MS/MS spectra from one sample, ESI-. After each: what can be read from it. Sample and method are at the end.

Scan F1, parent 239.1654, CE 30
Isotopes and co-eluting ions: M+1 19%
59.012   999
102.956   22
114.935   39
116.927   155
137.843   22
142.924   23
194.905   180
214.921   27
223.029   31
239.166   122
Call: By mass alone: 59.012 C2H3O2-. Formula candidates: C14H23O3- 0.31. tR 11.9 min.

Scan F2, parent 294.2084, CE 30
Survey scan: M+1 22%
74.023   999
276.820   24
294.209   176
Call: By mass alone: 74.023 C2H4NO2-. Commonly read as 74.023 (glycinate), though other structures fit. Formula candidates: C17H28NO3- 0.52. Top candidate: [M-H]- of C17H29NO3. tR 12.0 min.

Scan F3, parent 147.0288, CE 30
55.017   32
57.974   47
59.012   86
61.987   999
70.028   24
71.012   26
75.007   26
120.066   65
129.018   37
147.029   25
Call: Ion formula C5H7O5-; adduct and structure open. Another ion of the same compound would help confirm this. Some main peaks are unassigned, so the spectrum may be mixed. The spectrum may be mixed. tR 12.0 min.

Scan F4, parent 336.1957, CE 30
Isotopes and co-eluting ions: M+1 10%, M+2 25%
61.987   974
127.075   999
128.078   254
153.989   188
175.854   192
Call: Formula candidates: C14H30N3O4S- 0.50. tR 12.0 min.

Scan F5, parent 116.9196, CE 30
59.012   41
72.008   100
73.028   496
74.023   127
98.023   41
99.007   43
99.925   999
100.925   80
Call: No confident match or formula. The spectrum may be mixed. tR 12.1 min.

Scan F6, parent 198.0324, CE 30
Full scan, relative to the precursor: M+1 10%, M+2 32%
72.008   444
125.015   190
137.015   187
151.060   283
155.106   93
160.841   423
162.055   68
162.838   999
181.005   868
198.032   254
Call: Likely formula C9H10ClNO2 ([M-H]-, ion C9H9ClNO2-). tR 12.1 min.

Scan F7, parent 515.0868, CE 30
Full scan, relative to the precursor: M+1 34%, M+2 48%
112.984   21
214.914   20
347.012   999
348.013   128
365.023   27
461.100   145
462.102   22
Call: Formula candidates: C21H24ClN2O9S- 0.09. tR 12.2 min.

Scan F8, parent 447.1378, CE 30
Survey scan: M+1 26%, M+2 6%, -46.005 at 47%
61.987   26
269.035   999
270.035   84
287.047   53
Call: Formula candidates: C14H28N2O12P- 0.10. tR 12.2 min.

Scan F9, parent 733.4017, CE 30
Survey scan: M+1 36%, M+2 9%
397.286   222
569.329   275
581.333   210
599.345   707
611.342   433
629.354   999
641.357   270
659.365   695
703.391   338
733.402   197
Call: Precursor loses CH2O to 703.391. Formula candidates: C42H57N2O9- 0.13. tR 12.2 min.

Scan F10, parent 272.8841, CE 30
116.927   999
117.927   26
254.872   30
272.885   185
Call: Reads as inorganic or metal-containing ion. Estimated probability 0.80. tR 12.2 min.

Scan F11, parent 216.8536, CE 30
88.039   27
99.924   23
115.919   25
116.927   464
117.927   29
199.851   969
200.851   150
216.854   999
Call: Reads as inorganic or metal-containing ion. Estimated probability 0.80. tR 12.2 min.

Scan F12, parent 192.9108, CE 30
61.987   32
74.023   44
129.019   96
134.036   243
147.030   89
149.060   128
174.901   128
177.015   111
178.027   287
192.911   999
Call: Precursor loses H2O to 174.901. The spectrum may be mixed. tR 12.2 min.

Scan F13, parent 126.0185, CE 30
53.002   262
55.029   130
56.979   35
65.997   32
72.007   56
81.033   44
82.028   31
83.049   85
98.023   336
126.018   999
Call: Likely formula C5H5NO3 ([M-H]-, ion C5H4NO3-). Estimated probability 0.78. The spectrum may be mixed. tR 12.3 min.
Peaks:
- m/z 53.002 C3HO-
- m/z 65.997 C3NO-
- m/z 72.007 C2H2NO2-
- m/z 82.028 C4H4NO-
- m/z 98.023 C4H4NO2-
- m/z 126.018 precursor

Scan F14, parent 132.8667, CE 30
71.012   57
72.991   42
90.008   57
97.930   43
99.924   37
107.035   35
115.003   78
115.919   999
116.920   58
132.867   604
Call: No confident match or formula. The spectrum may be mixed. tR 12.3 min.

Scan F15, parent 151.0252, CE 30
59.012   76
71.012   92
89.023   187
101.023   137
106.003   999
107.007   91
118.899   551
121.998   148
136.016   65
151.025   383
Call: Precursor loses CH3NO to 106.003. By mass alone: 89.023 C3H5O3-, 71.012 C3H3O2-, 59.012 C2H3O2-. Commonly read as 89.023 (lactate), though other structures fit. The spectrum may be mixed. tR 12.3 min.

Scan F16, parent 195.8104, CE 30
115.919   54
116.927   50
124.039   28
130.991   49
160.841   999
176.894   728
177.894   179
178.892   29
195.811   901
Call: Reads as inorganic or metal-containing ion. Estimated probability 0.80. The spectrum may be mixed. tR 12.3 min.

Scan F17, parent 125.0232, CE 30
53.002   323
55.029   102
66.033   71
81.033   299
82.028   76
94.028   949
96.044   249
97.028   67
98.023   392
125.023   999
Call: Likely formula C6H6O3 ([M-H]-, ion C6H5O3-). The spectrum may be mixed. tR 12.4 min.

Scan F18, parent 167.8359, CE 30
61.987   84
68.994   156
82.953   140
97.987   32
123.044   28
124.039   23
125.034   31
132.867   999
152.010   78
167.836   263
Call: Reads as inorganic or metal-containing ion. Estimated probability 0.80. tR 12.4 min.

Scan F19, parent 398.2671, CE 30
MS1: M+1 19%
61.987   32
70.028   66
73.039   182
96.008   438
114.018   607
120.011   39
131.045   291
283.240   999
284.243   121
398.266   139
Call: Ion formula C20H36N3O5-; adduct and structure open. Likely class: Carboxylic acids and derivatives. Estimated probability 1.00. tR 12.4 min.
Peaks:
- m/z 70.028 C3H4NO-
- m/z 73.039 C2H5N2O-
- m/z 96.008 C4H2NO2-
- m/z 114.018 C4H4NO3-
- m/z 131.045 C4H7N2O3-
- m/z 398.266 precursor

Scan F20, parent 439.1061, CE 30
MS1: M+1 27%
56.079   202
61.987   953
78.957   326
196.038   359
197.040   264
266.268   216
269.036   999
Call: Formula candidates: C15H24N2O11P- 0.16. tR 12.5 min.

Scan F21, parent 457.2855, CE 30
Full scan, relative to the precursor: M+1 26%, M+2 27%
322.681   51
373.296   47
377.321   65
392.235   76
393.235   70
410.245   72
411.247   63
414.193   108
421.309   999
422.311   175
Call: Precursor loses HCl to 421.309. Formula candidates: C29H42ClO2- 0.23. tR 12.5 min.

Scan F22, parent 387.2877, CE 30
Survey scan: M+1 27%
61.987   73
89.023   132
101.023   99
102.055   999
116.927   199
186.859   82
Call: By mass alone: 102.055 C4H8NO2-, 89.023 C3H5O3-. Formula candidates: C20H39N2O5- 0.11. tR 12.6 min.

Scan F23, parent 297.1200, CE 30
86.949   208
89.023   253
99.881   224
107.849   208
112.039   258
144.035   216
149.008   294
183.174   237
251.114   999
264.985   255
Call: Precursor loses CH2O2 to 251.114. By mass alone: 89.023 C3H5O3-. Commonly read as 89.023 (lactate), though other structures fit. Formula candidates: C12H17N4O5- 0.28. The spectrum may be mixed. tR 12.6 min.

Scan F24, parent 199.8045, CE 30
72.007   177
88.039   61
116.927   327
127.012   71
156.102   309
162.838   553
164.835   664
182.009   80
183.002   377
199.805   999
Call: Unknown. The spectrum may be mixed. tR 12.7 min.

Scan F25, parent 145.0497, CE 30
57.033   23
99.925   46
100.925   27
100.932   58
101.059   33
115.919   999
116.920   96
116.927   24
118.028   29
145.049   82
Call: Tentative composition C6H9O4-. Some main peaks are unassigned, so the spectrum may be mixed. The spectrum may be mixed. tR 12.8 min.

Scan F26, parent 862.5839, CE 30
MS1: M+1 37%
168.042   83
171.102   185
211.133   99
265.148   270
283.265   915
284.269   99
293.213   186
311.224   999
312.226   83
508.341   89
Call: Probably PC 36:2;O2, C44H84NO10P, as [M+HCOO]-. Estimated probability 0.78. tR 12.8 min.
Peaks:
- m/z 168.042 C4H11NO4P-
- m/z 171.102 C9H15O3-
- m/z 211.133 C12H19O3-

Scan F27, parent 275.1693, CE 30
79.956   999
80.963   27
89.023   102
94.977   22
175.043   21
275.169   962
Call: By mass alone: 89.023 C3H5O3-. Formula candidates: C14H27O3S- 0.10. tR 12.8 min.

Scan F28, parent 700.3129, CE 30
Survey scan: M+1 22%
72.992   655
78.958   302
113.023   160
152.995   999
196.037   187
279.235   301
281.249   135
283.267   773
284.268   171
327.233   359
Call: By mass alone: 72.992 C2HO3-. tR 12.9 min.

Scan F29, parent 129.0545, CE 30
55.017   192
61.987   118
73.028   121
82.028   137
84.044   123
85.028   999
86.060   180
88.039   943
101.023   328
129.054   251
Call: Precursor loses C2H4 to 101.023. By mass alone: 88.039 C3H6NO2-, 73.028 C3H5O2-, 55.017 C3H3O-. The spectrum may be mixed. tR 12.9 min.

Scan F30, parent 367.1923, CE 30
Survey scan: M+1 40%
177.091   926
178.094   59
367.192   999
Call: Tentative composition C23H27O4-. Estimated probability 0.88. tR 13.0 min.
Peaks:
- m/z 177.091 C11H13O2-
- m/z 367.192 precursor

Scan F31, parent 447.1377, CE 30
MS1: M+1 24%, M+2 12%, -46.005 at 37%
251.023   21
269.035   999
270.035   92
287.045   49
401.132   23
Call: Formula candidates: C25H23N2O4S- 0.27; C22H27N2O4S2- 0.15. tR 13.0 min.

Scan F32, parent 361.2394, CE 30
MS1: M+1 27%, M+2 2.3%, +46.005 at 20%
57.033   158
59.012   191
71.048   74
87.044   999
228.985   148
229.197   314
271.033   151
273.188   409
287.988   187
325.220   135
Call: Precursor loses C5H8O4 to 229.197. By mass alone: 87.044 C4H7O2-, 59.012 C2H3O2-, 57.033 C3H5O-. Formula candidates: C19H37O4S- 0.50. tR 13.0 min.

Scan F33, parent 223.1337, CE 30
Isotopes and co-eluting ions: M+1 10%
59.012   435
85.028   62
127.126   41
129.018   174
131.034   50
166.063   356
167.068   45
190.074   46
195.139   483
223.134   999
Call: Precursor loses CO to 195.139. Formula candidates: C13H19O3- 0.79. Top candidate: [M-H]- of C13H20O3. Under C13H19O3-: fragments: 195.139 C12H19O2-, 85.028 C4H5O2-, 59.012 C2H3O2-. tR 13.0 min.

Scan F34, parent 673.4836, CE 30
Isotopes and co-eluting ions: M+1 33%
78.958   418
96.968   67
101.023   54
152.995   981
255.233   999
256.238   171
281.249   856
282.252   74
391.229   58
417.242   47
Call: Ion formula C37H70O8P-; adduct and structure open. tR 13.1 min.

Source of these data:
Sample origin: Mus musculus
Instrument: Thermo Q Exactive Orbitrap
Material: kidney
Strain: C57BL/6
Treatment: sham surgery
Method: negative mode
Time: day 21 after surgery
Sample metadata: chromatography: Reversed phase; ACQUITY UPLC® HSS T3 column
Dataset: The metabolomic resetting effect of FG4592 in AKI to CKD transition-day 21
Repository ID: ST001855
